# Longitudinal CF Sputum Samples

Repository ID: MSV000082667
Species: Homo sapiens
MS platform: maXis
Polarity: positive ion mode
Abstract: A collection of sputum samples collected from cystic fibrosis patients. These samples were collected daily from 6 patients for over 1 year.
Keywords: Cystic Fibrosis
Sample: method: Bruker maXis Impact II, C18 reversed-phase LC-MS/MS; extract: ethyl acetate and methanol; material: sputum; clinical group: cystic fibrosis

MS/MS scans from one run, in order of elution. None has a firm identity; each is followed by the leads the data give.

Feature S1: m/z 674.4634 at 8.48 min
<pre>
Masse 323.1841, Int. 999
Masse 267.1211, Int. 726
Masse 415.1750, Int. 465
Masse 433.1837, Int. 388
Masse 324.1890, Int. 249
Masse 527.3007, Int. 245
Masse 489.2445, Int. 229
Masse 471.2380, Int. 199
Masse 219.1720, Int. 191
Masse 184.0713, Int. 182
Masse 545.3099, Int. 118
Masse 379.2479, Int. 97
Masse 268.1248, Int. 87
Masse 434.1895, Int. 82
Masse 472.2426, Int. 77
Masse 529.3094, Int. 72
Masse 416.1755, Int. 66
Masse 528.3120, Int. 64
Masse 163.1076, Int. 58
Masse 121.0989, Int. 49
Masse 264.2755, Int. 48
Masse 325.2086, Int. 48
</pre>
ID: [M+NH4]+ of C39H60O8, probably CC(C)(C)c1cc(CCC(=O)OCC(CO)(CO)COC(=O)CCc2cc(C(C)(C)C)c(O)c(C(C)(C)C)c2)cc(C(C)(C)C)c1O. (p = 0.76).
Chance of each structure for C39H60O8 [M+NH4]+: CC(C)(C)c1cc(CCC(=O)OCC(CO)(CO)COC(=O)CCc2cc(C(C)(C)C)c(O)c(C(C)(C)C)c2)cc(C(C)(C)C)c1O (0.76); something else (0.24)
Fragment ions: m/z 219.1720 C15H23O+ (piece *Cc1cc(C(C)(C)C)c(O)c(C(C)(C)C)c1); m/z 267.1211 C14H19O5+; m/z 323.1841 C18H27O5+; m/z 433.1837 C23H29O8+; m/z 489.2445 C27H37O8+ (loss of C12H27N); m/z 529.3094 C31H45O7+ (loss of C8H19NO); m/z 545.3099 C31H45O8+ (loss of C8H19N)

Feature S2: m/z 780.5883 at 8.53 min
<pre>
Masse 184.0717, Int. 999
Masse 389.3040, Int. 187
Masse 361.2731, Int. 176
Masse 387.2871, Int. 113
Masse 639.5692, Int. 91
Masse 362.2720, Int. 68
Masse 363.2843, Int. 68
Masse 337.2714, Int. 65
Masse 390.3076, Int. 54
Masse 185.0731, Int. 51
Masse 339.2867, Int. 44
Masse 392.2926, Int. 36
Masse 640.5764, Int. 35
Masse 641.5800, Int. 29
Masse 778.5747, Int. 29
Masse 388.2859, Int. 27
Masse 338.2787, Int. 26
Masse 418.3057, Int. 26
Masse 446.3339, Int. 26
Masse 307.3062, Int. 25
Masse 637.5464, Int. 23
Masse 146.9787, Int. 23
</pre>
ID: Best ion formula, uncertain: C45H83NO7P+. (p = 0.89).
Fragment ions: m/z 337.2714 C21H37O3+; m/z 339.2867 C21H39O3+; m/z 387.2871 C25H39O3+; m/z 389.3040 C25H41O3+; m/z 639.5692 C43H75O3+ (loss of C2H8NO4P)

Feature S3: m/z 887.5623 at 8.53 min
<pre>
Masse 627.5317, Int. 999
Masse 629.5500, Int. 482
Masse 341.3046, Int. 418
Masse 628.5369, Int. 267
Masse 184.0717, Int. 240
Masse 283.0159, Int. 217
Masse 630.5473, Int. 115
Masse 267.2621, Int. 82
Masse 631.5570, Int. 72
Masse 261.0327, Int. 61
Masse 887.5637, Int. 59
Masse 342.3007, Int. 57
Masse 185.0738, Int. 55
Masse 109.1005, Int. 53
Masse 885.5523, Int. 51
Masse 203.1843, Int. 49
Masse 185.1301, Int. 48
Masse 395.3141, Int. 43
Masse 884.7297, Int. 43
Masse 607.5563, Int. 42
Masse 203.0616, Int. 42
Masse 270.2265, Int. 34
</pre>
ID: Tentatively the lipid PI 38:4 (C47H83O13P, [M+H]+). (p = 0.53).
Fragment ions: m/z 109.1005 C8H13+; m/z 341.3046 C21H41O3+; m/z 395.3141 C24H43O4+; m/z 627.5317 C41H71O4+; m/z 887.5637 precursor

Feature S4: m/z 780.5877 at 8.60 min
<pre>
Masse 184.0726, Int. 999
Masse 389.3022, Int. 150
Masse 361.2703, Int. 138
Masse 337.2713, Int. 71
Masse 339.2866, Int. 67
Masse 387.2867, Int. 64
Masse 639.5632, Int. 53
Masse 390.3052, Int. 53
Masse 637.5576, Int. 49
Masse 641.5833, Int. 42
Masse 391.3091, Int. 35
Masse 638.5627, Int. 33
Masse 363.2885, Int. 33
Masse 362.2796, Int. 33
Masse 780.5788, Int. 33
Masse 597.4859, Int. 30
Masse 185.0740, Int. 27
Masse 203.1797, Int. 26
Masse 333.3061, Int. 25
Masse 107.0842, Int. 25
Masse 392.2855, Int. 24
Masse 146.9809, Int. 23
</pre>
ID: Best ion formula, uncertain: C45H83NO7P+. (p = 0.89).
Fragment ions: m/z 337.2713 C21H37O3+; m/z 339.2866 C21H39O3+; m/z 361.2703 C23H37O3+; m/z 387.2867 C25H39O3+; m/z 389.3022 C25H41O3+; m/z 639.5632 C43H75O3+ (loss of C2H8NO4P); m/z 641.5833 C43H77O3+ (loss of C2H6NO4P); m/z 780.5788 precursor

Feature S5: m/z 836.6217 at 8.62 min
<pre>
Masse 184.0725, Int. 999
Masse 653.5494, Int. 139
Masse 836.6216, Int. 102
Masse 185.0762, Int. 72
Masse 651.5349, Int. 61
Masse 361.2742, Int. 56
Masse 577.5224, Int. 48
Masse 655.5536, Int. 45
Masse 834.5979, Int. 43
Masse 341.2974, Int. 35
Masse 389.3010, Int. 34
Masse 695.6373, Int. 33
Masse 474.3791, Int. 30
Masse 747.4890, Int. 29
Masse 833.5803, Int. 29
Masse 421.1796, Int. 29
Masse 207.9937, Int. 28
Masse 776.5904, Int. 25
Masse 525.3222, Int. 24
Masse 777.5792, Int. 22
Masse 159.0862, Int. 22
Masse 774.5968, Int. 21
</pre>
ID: Best ion formula, uncertain: C47H92KNO6P+. Another ion of the same compound would help confirm this. (p = 0.67)

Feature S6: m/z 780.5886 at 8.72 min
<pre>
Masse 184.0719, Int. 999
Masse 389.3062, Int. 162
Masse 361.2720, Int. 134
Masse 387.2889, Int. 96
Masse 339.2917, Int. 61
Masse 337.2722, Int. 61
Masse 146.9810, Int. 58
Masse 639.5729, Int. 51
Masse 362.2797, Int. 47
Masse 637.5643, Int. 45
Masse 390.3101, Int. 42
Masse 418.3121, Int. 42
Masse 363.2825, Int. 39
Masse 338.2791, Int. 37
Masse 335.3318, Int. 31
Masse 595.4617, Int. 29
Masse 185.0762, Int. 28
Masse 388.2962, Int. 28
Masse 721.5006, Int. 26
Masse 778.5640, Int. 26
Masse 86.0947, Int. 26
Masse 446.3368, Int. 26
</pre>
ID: Best ion formula, uncertain: C45H83NO7P+. Class: Glycerophospholipids. (p = 0.89).
Fragment ions: m/z 337.2722 C21H37O3+; m/z 361.2720 C23H37O3+; m/z 389.3062 C28H39N+•; m/z 637.5643 C40H78O3P+ (loss of C5H5NO4)

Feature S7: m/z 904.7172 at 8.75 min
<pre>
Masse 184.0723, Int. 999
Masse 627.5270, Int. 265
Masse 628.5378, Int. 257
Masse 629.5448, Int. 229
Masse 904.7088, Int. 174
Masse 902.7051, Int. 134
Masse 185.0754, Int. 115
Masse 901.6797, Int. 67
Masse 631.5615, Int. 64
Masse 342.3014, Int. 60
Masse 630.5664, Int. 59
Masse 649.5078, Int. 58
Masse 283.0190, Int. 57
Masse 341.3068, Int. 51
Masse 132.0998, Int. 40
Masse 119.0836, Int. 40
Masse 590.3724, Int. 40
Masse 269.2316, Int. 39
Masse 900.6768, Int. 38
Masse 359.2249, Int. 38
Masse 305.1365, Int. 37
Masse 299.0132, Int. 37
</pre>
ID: Tentatively the lipid PC O-46:6 (C54H98NO7P, [M+H]+). This scan alone may not settle the call. (p = 0.69).
Fragment ions: m/z 627.5270 C41H71O4+; m/z 628.5378 C37H75NO4P+; m/z 629.5448 C41H73O4+; m/z 631.5615 C41H75O4+

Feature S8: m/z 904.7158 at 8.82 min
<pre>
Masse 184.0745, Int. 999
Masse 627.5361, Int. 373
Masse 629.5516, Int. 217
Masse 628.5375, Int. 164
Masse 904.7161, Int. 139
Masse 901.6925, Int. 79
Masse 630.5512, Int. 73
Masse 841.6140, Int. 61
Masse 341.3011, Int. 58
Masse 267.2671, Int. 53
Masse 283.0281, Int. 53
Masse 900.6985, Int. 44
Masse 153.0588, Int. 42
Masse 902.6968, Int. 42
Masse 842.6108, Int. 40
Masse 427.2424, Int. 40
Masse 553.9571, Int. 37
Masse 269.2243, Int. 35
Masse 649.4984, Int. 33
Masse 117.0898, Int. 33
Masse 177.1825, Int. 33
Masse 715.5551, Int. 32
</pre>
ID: Tentatively the lipid PC O-46:6 (C54H98NO7P, [M+H]+). (p = 0.58).
Fragment ions: m/z 267.2671 C18H35O+; m/z 341.3011 C21H41O3+; m/z 630.5512 C37H77NO4P+; m/z 904.7161 precursor

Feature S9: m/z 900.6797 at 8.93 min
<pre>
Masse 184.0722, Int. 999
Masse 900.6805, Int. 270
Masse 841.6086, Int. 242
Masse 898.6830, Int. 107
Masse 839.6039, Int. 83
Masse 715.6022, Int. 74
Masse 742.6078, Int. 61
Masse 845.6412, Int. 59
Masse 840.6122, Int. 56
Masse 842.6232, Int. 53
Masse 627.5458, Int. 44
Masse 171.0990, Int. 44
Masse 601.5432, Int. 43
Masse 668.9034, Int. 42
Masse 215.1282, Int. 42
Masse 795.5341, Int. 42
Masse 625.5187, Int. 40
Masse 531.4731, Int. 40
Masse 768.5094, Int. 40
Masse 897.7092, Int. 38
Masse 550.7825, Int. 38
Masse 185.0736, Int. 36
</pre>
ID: Tentatively the lipid PC O-46:8 (C54H94NO7P, [M+H]+). (p = 0.58).
Fragment ions: m/z 742.6078 C43H85NO6P+ (loss of C11H10O); m/z 841.6086 C51H86O7P+ (loss of C3H9N); m/z 900.6805 precursor

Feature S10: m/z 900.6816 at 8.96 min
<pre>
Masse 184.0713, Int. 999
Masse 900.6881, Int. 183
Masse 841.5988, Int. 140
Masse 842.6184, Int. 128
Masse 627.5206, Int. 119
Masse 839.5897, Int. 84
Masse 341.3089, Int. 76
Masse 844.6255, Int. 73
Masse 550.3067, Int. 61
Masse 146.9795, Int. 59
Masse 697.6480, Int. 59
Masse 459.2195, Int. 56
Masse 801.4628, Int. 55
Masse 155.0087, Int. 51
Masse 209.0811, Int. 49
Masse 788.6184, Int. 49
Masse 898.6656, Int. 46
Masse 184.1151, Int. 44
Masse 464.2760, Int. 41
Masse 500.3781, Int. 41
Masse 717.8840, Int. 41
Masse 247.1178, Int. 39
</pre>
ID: Tentatively the lipid PC O-46:8 (C54H94NO7P, [M+H]+). (p = 0.58).
Fragment ions: m/z 155.0087 C3H8O5P+; m/z 900.6881 precursor

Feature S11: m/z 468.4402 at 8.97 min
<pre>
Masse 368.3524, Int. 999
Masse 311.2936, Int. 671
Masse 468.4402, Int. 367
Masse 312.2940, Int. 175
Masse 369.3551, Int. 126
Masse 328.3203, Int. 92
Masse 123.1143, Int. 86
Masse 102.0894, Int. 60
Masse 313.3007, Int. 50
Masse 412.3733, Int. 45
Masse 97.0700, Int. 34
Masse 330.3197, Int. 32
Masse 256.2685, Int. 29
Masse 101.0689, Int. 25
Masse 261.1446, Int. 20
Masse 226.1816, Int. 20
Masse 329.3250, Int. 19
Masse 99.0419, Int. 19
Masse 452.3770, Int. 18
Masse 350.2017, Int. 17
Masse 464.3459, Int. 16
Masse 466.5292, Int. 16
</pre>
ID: Composition C29H58NO3+; not identified further. This scan alone may not settle the call.

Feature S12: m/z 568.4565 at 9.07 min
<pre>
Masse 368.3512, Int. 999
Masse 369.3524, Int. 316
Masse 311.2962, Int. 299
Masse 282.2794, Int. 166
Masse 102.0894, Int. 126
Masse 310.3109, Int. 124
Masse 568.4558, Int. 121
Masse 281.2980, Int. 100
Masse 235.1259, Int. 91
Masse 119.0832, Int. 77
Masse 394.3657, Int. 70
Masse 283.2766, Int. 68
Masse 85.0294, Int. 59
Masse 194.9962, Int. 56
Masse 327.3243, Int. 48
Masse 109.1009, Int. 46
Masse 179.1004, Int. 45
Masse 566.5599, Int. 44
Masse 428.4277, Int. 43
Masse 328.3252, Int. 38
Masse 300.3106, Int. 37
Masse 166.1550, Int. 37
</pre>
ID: Best ion formula, uncertain: C33H62NO6+. This scan alone may not settle the call.

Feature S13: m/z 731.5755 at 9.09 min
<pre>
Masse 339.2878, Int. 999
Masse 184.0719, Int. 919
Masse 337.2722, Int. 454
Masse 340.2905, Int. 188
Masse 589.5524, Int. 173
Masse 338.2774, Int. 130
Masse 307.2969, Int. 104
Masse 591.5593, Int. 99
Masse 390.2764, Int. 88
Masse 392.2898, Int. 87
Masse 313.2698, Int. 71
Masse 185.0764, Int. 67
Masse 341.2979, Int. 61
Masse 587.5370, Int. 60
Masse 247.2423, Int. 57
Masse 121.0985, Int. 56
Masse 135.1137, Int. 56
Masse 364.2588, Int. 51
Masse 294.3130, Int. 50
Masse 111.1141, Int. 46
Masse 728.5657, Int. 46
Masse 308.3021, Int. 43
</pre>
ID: Composition C41H81NO7P+; not identified further. The selected precursor is its M+1 isotope peak. (p = 0.98)

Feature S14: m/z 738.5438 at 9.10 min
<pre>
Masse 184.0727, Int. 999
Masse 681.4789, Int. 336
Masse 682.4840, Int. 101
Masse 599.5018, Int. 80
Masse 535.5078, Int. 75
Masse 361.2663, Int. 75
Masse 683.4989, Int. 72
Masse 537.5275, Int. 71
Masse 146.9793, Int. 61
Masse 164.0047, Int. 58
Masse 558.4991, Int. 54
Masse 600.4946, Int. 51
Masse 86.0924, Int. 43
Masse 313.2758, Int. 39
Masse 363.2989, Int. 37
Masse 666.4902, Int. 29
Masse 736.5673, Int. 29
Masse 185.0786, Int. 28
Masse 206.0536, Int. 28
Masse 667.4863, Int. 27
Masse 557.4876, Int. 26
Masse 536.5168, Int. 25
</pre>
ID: C42H77NO7P+; most likely C42H76NO7P as [M+H]+. No structure assigned. (p = 0.89).
Fragment ions: m/z 599.5018 C39H67O4+ (loss of C3H10NO3P); m/z 600.4946 C38H66NO4+ (loss of C4H11O3P); m/z 681.4789 C39H70O7P+ (loss of C3H7N)

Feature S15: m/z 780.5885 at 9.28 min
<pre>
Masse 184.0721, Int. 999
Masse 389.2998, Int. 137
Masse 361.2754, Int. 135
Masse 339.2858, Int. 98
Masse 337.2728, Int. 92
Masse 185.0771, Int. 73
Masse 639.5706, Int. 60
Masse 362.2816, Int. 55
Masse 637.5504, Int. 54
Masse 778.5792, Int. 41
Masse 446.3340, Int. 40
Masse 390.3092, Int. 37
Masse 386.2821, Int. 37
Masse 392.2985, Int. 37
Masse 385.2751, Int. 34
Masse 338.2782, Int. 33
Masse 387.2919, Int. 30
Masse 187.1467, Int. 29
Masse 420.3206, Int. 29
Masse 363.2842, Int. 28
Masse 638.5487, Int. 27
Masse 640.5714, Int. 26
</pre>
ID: Best ion formula, uncertain: C45H83NO7P+. Class: Glycerophospholipids. (p = 0.89).
Fragment ions: m/z 337.2728 C21H37O3+; m/z 339.2858 C21H39O3+; m/z 361.2754 C26H35N+•; m/z 446.3340 C24H49NO4P+
